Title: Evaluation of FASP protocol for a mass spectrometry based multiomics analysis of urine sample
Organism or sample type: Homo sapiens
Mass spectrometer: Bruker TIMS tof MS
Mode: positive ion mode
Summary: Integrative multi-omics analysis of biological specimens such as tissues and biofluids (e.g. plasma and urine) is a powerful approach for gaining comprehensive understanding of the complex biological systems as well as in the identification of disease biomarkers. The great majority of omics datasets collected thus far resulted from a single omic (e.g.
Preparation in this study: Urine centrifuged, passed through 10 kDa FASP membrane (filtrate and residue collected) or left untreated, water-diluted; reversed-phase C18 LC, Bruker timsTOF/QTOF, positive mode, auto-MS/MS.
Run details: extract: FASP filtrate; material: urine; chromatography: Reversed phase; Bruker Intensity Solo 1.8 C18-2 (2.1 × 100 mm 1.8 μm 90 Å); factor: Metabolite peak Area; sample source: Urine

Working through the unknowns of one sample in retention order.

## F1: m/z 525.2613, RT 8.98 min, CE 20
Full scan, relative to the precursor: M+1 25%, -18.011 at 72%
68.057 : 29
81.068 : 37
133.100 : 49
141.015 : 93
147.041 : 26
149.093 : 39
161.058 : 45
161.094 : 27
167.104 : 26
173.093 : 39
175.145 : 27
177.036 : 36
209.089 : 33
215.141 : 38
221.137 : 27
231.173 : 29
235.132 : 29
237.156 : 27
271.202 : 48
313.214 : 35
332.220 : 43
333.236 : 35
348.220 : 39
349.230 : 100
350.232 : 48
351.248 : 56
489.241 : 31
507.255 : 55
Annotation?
Tentative composition C27H41O10+. This scan alone may not settle the call.
Peak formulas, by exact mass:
- 81.068 C6H9+
- 133.100 C10H13+
- 149.093 C10H13O+
- 161.058 C10H9O2+
- 161.094 C11H13O+
- 167.104 C10H15O2+
- 215.141 C15H19O+
- 221.137 C10H21O5+
- 231.173 C16H23O+
- 235.132 C14H19O3+
- 271.202 C19H27O+
- 313.214 C21H29O2+
- 351.248 C21H35O4+
- 489.241 C27H37O8+
- 507.255 C27H39O9+
Possible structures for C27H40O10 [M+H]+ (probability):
- 0.05 CC12CC(=O)C3C(CCC4CC(OC5OC(C(=O)O)C(O)C(O)C5O)CCC43C)C1CCC2C(=O)CO
- 0.05 CC12CC(=O)C3C(CCC4CC(O)CCC43C)C1CCC2C(=O)COC1OC(C(=O)O)C(O)C(O)C1O
- 0.90 none of these

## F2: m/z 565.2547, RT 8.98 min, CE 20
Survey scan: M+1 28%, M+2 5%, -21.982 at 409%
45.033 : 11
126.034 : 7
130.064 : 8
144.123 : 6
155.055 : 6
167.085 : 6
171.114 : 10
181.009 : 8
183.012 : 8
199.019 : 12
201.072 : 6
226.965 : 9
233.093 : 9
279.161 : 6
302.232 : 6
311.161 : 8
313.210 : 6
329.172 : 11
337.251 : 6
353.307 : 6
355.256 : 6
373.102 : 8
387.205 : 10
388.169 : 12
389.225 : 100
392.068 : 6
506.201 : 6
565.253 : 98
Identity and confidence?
Tentative composition C27H42NaO11+. This scan alone may not settle the call.
Peak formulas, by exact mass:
- 45.033 C2H5O+
- 155.055 C4H11O6+
- 167.085 C13H11+
- 181.009 C6H6NaO5+
- 183.012 C4H7O8+
- 199.019 C6H8NaO6+
- 201.072 C7H14NaO5+
- 311.161 C18H24NaO3+
- 313.210 C19H30NaO2+
- 355.256 C22H36NaO2+
- 389.225 C21H34NaO5+
- 565.253 precursor

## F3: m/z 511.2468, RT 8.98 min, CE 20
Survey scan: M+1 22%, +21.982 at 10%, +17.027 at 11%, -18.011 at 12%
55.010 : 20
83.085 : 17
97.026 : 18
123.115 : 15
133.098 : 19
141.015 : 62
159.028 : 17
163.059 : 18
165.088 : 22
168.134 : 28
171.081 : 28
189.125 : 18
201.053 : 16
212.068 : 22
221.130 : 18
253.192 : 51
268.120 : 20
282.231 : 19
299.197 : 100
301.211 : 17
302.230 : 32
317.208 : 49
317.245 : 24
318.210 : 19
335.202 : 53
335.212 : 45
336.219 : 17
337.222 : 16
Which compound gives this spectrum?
Tentative composition C26H39O10+. This scan alone may not settle the call.
Peak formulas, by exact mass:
- 83.085 C6H11+
- 97.026 C5H5O2+
- 123.115 C9H15+
- 159.028 C6H7O5+
- 163.059 C6H11O5+
- 165.088 C10H13O2+
- 171.081 C12H11O+
- 189.125 C13H17O+
- 201.053 C12H9O3+
- 221.130 C17H17+
- 253.192 C19H25+
- 299.197 C20H27O2+
- 317.208 C20H29O3+
- 317.245 C21H33O2+
- 337.222 C16H33O7+

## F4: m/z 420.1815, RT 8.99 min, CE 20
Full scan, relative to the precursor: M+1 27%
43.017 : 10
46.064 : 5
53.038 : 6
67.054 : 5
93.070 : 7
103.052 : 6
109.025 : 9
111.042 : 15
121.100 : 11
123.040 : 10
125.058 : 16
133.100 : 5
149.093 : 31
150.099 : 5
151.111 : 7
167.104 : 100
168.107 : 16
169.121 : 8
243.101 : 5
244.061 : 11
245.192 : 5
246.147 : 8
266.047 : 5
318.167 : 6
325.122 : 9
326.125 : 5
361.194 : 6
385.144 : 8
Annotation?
Tentative composition C18H30NO10+. This scan alone may not settle the call.
Peak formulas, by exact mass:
- 43.017 C2H3O+
- 53.038 C4H5+
- 67.054 C5H7+
- 93.070 C7H9+
- 121.100 C9H13+
- 125.058 C7H9O2+
- 133.100 C10H13+
- 151.111 C10H15O+
- 167.104 C10H15O2+
- 169.121 C10H17O2+
- 243.101 C15H15O3+
- 246.147 C15H20NO2+
- 266.047 C8H12NO9+
- 326.125 C15H20NO7+
- 385.144 C18H25O9+

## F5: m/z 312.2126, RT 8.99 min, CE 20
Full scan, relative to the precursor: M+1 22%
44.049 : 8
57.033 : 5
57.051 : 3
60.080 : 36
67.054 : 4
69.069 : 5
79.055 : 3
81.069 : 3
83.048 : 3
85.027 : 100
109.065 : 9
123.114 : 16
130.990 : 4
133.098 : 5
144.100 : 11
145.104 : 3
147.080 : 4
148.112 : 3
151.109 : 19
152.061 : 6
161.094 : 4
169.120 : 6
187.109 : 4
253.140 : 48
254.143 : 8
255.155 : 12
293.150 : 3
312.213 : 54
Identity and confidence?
Likely the lipid CAR 10:2 (C17H29NO4, [M+H]+).
Peak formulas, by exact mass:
- 44.049 C2H6N+
- 57.033 C3H5O+
- 60.080 C3H10N+
- 69.069 C5H9+
- 85.027 C4H5O2+
- 109.065 C7H9O+
- 123.114 C9H15+
- 144.100 C7H14NO2+
- 151.109 C10H15O+
- 169.120 C10H17O2+
- 253.140 C14H21O4+
- 255.155 C14H23O4+
- 312.213 precursor

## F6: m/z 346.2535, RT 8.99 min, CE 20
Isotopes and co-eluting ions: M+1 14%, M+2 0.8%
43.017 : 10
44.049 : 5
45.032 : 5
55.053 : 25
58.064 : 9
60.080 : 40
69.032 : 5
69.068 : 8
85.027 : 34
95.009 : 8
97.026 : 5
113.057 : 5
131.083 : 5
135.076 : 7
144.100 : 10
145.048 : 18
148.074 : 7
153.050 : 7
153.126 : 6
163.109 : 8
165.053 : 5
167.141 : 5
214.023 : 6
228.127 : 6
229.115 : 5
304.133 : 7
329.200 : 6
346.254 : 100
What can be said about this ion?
Tentative composition C18H36NO5+. This scan alone may not settle the call.
Peak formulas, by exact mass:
- 43.017 C2H3O+
- 44.049 C2H6N+
- 45.032 C2H5O+
- 55.053 C4H7+
- 58.064 C3H8N+
- 60.080 C3H10N+
- 69.032 C4H5O+
- 69.068 C5H9+
- 85.027 C4H5O2+
- 97.026 C5H5O2+
- 144.100 C7H14NO2+
- 145.048 C6H9O4+
- 148.074 C9H10NO+
- 153.126 C10H17O+
- 165.053 C9H9O3+
- 167.141 C11H19O+
- 346.254 precursor

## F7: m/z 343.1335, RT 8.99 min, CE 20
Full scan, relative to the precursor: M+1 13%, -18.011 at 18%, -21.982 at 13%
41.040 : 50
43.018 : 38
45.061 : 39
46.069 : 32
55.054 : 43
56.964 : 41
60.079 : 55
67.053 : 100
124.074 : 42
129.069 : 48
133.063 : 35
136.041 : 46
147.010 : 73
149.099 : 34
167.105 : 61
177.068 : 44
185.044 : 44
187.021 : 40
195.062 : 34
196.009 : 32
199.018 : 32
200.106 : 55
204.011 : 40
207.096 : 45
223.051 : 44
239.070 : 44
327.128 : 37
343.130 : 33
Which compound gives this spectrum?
Tentative composition C16H23O8+. This scan alone may not settle the call.

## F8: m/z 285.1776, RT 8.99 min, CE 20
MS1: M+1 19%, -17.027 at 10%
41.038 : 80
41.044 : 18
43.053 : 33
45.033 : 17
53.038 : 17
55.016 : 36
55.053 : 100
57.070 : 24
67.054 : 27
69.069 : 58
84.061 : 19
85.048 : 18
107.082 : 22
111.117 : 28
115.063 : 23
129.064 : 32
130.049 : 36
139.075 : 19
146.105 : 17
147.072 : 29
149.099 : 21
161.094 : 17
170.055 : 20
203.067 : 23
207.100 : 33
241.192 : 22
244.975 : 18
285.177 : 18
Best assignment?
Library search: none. Tentative formulas, best first: C14H25N2O4+ (score 0.28, explains 83%). Low-mass fragments fit 111.117 C8H15+, 69.069 C5H9+, 57.070 C4H9+, 55.053 C4H7+, 55.016 C3H3O+, 45.033 C2H5O+, 43.053 C3H7+, 41.038 C3H5+.

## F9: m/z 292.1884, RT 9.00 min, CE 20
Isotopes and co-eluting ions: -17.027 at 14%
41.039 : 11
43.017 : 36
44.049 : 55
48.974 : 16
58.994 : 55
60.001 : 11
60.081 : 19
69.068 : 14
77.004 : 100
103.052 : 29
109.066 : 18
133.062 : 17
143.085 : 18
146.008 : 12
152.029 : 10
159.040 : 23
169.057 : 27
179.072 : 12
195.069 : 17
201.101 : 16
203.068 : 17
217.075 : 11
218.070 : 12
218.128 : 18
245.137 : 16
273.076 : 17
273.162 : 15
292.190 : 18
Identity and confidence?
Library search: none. No formula scored well. Low-mass fragments fit 69.068 C5H9+, 60.081 C3H10N+, 44.049 C2H6N+, 43.017 C2H3O+, 41.039 C3H5+.

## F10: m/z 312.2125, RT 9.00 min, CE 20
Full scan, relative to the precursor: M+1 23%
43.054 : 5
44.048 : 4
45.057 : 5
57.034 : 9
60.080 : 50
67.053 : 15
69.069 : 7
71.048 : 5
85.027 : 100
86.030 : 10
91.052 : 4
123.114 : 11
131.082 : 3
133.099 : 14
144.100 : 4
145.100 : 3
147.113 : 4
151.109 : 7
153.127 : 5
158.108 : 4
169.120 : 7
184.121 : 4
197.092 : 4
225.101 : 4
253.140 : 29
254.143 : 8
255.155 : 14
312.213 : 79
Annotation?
Tentatively the lipid CAR 10:2 (C17H29NO4, [M+H]+).
Peak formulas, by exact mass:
- 43.054 C3H7+
- 44.048 C2H6N+
- 57.034 C3H5O+
- 60.080 C3H10N+
- 67.053 C5H7+
- 69.069 C5H9+
- 71.048 C4H7O+
- 85.027 C4H5O2+
- 91.052 C7H7+
- 123.114 C9H15+
- 133.099 C10H13+
- 153.127 C10H17O+
- 169.120 C10H17O2+
- 253.140 C14H21O4+
- 255.155 C14H23O4+
- 312.213 precursor

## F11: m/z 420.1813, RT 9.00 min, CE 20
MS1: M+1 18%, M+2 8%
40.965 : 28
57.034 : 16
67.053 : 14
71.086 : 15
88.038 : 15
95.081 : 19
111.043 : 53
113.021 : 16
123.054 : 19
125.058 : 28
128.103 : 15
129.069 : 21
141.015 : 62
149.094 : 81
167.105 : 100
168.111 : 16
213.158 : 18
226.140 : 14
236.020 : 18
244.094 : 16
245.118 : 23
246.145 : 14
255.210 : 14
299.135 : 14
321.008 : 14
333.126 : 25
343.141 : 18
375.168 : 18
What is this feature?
Tentative composition C18H30NO10+. This scan alone may not settle the call.
Peak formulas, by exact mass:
- 57.034 C3H5O+
- 67.053 C5H7+
- 71.086 C5H11+
- 111.043 C6H7O2+
- 113.021 C5H5O3+
- 125.058 C7H9O2+
- 129.069 C10H9+
- 149.094 C10H13O+
- 167.105 C10H15O2+
- 245.118 C15H17O3+
- 343.141 C16H23O8+

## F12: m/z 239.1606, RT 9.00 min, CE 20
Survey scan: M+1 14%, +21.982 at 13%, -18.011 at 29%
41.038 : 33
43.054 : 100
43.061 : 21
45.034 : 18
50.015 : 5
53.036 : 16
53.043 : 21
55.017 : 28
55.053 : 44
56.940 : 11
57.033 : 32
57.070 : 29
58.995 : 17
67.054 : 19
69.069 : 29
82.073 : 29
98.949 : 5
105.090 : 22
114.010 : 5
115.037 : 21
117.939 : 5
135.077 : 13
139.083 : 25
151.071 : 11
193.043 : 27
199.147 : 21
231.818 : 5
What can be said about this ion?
Composition C14H23O3+; not identified further. This scan alone may not settle the call.
Peak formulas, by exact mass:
- 41.038 C3H5+
- 43.054 C3H7+
- 45.034 C2H5O+
- 55.017 C3H3O+
- 55.053 C4H7+
- 57.033 C3H5O+
- 57.070 C4H9+
- 67.054 C5H7+
- 69.069 C5H9+
- 105.090 C5H13O2+
- 115.037 C5H7O3+

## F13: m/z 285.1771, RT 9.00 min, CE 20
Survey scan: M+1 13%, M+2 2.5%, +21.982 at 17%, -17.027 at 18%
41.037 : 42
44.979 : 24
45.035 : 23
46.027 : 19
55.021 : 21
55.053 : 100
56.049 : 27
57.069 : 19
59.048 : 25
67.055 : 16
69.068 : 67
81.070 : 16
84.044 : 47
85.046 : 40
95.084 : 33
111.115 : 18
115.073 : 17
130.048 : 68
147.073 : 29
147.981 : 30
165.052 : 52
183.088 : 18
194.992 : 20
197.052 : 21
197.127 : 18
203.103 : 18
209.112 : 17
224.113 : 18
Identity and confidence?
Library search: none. No formula scored well. Low-mass fragments fit 111.115 C8H15+, 81.070 C6H9+, 69.068 C5H9+, 67.055 C5H7+, 59.048 C3H7O+, 57.069 C4H9+, 56.049 C3H6N+, 55.053 C4H7+, 45.035 C2H5O+, 41.037 C3H5+.

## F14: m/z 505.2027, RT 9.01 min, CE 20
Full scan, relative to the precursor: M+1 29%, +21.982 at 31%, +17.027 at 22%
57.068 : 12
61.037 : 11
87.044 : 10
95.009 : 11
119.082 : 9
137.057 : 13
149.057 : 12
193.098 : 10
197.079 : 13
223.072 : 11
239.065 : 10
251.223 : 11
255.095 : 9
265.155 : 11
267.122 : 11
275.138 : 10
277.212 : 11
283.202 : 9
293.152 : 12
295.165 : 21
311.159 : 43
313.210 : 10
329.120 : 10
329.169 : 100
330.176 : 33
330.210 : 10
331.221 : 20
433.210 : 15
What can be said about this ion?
Tentative composition C26H33O10+. This scan alone may not settle the call.
Peak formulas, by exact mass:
- 57.068 C4H9+
- 87.044 C4H7O2+
- 137.057 C8H9O2+
- 149.057 C9H9O2+
- 193.098 C15H13+
- 197.079 C10H13O4+
- 223.072 C15H11O2+
- 265.155 C19H21O+
- 267.122 C14H19O5+
- 275.138 C20H19O+
- 277.212 C18H29O2+
- 283.202 C20H27O+
- 293.152 C20H21O2+
- 295.165 C20H23O2+
- 311.159 C20H23O3+
- 329.120 C15H21O8+
- 329.169 C20H25O4+

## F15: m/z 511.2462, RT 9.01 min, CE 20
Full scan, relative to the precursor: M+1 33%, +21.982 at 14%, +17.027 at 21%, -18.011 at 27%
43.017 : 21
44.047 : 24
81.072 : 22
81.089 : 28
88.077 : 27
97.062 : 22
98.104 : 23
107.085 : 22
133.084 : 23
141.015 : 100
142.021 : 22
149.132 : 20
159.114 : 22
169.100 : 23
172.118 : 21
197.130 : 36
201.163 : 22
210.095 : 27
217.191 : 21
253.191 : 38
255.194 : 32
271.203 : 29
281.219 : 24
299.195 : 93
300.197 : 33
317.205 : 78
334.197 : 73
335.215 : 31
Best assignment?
Tentative composition C26H39O10+. This scan alone may not settle the call.

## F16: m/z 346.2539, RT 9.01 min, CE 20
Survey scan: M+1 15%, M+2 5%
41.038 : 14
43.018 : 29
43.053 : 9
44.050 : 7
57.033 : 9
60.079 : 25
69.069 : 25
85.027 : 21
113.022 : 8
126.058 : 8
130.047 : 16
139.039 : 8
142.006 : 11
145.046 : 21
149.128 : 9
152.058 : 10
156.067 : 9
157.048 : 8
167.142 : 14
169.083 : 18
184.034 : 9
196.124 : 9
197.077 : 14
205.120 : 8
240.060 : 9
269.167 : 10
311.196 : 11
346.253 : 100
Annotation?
Tentative composition C18H36NO5+. This scan alone may not settle the call.

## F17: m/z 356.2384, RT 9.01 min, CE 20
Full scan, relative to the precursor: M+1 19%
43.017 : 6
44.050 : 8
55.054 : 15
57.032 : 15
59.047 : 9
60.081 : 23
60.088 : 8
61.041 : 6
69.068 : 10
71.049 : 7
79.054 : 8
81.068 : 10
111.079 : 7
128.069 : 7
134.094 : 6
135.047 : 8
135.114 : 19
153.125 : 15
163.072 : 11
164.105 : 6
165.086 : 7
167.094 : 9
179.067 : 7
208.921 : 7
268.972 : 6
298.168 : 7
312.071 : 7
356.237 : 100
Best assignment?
Likely formula C19H33NO5 ([M+H]+, ion C19H34NO5+). This scan alone may not settle the call.
Peak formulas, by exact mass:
- 43.017 C2H3O+
- 44.050 C2H6N+
- 55.054 C4H7+
- 57.032 C3H5O+
- 60.081 C3H10N+
- 69.068 C5H9+
- 71.049 C4H7O+
- 79.054 C6H7+
- 81.068 C6H9+
- 111.079 C7H11O+
- 128.069 C6H10NO2+
- 134.094 C9H12N+
- 153.125 C10H17O+
- 164.105 C10H14NO+
- 356.237 precursor

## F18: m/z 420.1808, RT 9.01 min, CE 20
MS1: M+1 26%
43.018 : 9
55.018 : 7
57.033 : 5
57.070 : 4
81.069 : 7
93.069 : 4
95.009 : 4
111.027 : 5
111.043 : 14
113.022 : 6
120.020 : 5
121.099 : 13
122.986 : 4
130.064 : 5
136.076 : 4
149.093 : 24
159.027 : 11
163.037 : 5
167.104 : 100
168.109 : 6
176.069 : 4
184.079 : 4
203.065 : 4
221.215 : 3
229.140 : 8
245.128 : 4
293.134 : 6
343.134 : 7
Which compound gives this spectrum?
Tentative composition C18H30NO10+. This scan alone may not settle the call.
Peak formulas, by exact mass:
- 43.018 C2H3O+
- 55.018 C3H3O+
- 57.033 C3H5O+
- 81.069 C6H9+
- 111.027 C2H7O5+
- 111.043 C6H7O2+
- 113.022 C5H5O3+
- 121.099 C9H13+
- 159.027 C6H7O5+
- 163.037 C9H7O3+
- 167.104 C10H15O2+
- 184.079 C5H14NO6+
- 229.140 C12H21O4+
- 293.134 C16H21O5+
- 343.134 C16H23O8+

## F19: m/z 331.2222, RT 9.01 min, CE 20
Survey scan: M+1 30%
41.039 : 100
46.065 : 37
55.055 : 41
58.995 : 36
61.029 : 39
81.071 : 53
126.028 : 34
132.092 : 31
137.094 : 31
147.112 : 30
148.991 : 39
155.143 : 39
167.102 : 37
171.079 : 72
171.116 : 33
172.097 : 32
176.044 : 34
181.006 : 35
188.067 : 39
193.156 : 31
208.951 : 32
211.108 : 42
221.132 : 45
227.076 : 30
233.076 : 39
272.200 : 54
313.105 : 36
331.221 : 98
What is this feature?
Tentative composition C21H31O3+. This scan alone may not settle the call.
